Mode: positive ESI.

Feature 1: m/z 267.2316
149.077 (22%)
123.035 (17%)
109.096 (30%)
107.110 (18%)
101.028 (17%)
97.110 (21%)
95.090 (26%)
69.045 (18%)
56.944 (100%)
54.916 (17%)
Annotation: Ion formula probably C17H31O2+. Some main peaks are unassigned, so the spectrum may be mixed. Eluted at 52.0 min.

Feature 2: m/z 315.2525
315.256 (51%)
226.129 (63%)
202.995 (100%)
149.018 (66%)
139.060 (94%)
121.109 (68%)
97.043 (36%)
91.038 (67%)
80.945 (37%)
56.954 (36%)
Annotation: Unknown. Eluted at 52.0 min.

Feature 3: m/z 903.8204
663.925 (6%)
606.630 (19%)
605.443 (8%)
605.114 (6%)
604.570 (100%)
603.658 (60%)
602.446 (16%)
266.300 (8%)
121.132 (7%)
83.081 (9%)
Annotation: Ion formula probably C57H108NO6+. What was isolated is the M+1 isotope of that ion. Eluted at 51.8 min.

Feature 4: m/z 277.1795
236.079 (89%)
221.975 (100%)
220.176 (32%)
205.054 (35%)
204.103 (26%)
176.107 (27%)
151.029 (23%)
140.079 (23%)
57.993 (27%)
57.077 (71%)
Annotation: Ion formula probably C17H25O3+. Another ion of the same compound would help confirm this. Some main peaks are unassigned, so the spectrum may be mixed. Eluted at 51.8 min.

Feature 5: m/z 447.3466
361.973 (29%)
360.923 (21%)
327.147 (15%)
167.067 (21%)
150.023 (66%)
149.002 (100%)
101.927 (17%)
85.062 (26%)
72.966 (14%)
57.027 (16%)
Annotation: Ion formula probably C28H47O4+. Some main peaks are unassigned, so the spectrum may be mixed. Eluted at 51.9 min.

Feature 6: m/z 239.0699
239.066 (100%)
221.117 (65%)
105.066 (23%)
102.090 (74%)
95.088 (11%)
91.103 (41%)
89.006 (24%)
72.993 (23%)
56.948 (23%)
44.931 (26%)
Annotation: No confident match or formula. Eluted at 51.9 min.

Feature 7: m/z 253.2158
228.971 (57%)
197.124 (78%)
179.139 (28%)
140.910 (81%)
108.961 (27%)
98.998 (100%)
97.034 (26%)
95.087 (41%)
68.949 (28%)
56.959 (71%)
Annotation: No confident match or formula. Eluted at 51.9 min.

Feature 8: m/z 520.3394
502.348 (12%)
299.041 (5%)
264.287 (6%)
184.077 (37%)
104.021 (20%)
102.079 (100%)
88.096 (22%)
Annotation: Ion formula probably C26H51NO7P+. This scan alone may not settle the call. Some main peaks are unassigned, so the spectrum may be mixed. Eluted at 51.9 min.

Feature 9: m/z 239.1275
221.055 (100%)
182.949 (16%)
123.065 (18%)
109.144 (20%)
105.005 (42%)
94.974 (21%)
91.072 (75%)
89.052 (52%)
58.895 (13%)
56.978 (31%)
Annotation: Unknown. Eluted at 51.9 min.

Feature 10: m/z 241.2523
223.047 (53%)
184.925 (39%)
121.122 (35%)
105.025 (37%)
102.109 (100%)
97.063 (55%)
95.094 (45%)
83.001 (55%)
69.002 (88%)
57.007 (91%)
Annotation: Ion formula probably C16H33O+. This scan alone may not settle the call. Some main peaks are unassigned, so the spectrum may be mixed. Eluted at 51.9 min.

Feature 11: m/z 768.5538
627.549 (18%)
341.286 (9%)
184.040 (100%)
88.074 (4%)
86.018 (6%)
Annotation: Ion formula probably C43H79NO8P+. Eluted at 52.0 min.

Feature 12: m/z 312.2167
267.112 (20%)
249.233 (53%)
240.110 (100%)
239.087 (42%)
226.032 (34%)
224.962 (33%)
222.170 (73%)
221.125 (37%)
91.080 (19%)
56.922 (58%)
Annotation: Ion formula probably C17H30NO4+. Some main peaks are unassigned, so the spectrum may be mixed. Eluted at 52.0 min.

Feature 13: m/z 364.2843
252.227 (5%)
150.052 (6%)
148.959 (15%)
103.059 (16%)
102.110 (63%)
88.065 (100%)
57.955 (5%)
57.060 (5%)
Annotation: Ion formula probably C22H38NO3+. This scan alone may not settle the call. Some main peaks are unassigned, so the spectrum may be mixed. Eluted at 52.0 min.

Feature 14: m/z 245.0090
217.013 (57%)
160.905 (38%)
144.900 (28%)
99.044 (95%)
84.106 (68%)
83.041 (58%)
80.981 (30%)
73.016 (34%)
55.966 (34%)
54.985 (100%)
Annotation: Neutral losses: CO to 217.013. Eluted at 51.8 min.

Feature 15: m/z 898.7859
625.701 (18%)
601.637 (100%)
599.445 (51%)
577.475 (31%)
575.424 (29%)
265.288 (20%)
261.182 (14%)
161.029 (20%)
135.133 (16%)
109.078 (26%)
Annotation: Ion formula probably C57H104NO6+. Eluted at 51.9 min.

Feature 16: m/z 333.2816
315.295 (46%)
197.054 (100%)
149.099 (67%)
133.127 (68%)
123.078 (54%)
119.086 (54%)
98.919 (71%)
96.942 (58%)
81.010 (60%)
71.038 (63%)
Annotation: Unassigned. Eluted at 51.8 min.

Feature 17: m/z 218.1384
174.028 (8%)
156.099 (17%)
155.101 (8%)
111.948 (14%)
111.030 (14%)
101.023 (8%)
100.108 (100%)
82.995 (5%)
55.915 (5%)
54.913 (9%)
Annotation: Ion formula probably C10H20NO4+. Some main peaks are unassigned, so the spectrum may be mixed. Eluted at 52.0 min.

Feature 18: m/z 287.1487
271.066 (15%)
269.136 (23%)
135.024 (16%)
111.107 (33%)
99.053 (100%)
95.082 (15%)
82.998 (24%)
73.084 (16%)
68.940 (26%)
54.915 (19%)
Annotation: No confident match or formula. Eluted at 52.0 min.

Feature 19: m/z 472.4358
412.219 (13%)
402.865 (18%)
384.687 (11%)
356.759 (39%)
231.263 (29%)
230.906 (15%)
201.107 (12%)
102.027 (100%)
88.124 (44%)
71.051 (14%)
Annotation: Ion formula probably C28H58NO4+. Some main peaks are unassigned, so the spectrum may be mixed. Eluted at 51.9 min.

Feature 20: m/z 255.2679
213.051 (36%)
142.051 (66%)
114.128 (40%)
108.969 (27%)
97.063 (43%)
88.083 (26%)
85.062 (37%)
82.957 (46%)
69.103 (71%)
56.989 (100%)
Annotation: No annotation. Eluted at 51.9 min.

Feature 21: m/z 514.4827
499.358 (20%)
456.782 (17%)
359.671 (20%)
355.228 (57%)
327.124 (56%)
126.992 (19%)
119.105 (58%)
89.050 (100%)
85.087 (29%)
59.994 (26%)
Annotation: The ion is C31H64NO4+. This scan alone may not settle the call. Some main peaks are unassigned, so the spectrum may be mixed. Eluted at 52.0 min.

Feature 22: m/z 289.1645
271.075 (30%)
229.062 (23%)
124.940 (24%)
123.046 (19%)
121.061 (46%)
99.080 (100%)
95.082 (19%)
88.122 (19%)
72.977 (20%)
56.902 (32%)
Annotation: No annotation. Eluted at 51.8 min.

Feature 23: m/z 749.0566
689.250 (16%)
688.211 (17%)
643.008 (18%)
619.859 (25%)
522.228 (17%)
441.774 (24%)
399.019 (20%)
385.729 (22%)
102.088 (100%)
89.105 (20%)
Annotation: No confident match or formula. Eluted at 52.0 min.

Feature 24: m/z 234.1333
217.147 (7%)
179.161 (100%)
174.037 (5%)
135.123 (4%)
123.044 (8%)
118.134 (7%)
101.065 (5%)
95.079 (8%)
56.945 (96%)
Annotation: No annotation. Eluted at 52.0 min.

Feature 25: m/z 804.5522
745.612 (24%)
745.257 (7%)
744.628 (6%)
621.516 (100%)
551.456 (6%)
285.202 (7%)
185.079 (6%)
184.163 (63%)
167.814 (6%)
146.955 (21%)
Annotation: Ion formula probably C44H80NNaO8P+. This scan alone may not settle the call. Eluted at 51.9 min.

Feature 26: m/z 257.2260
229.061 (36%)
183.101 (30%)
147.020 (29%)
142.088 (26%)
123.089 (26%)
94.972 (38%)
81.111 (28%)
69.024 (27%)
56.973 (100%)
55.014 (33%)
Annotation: No annotation. Eluted at 51.8 min.

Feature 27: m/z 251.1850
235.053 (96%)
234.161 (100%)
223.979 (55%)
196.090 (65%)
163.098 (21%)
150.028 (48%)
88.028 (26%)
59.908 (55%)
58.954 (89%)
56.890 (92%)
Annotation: No annotation. Eluted at 52.0 min.

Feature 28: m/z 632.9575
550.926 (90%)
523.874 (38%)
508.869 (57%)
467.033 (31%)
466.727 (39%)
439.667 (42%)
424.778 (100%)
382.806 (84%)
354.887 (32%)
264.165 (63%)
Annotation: Reads as inorganic or metal-containing ion. Estimated probability 0.65. Eluted at 52.0 min.

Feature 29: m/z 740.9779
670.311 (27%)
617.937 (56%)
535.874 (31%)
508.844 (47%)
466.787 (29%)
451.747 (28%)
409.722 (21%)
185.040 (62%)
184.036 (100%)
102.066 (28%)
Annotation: No confident match or formula. Eluted at 52.0 min.

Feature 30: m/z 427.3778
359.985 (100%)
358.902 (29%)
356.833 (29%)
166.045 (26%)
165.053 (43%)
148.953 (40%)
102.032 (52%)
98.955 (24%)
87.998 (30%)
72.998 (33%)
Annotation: The ion is C26H51O4+. This scan alone may not settle the call. Some main peaks are unassigned, so the spectrum may be mixed. Eluted at 51.9 min.

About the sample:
Species: Homo sapiens
Acquired on: Orbitrap Eclipse
Preparation in this study: NIST SRM 1950 plasma lipid extract, capillary nanoLC, nanoelectrospray, Orbitrap Eclipse; data-dependent MS/MS acquired in Orbitrap or linear ion trap.
Sample: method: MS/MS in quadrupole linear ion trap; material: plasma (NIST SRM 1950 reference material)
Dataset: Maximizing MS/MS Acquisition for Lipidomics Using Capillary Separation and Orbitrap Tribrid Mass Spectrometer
Tags: lipidomics, nanoLC, tribrid instrument
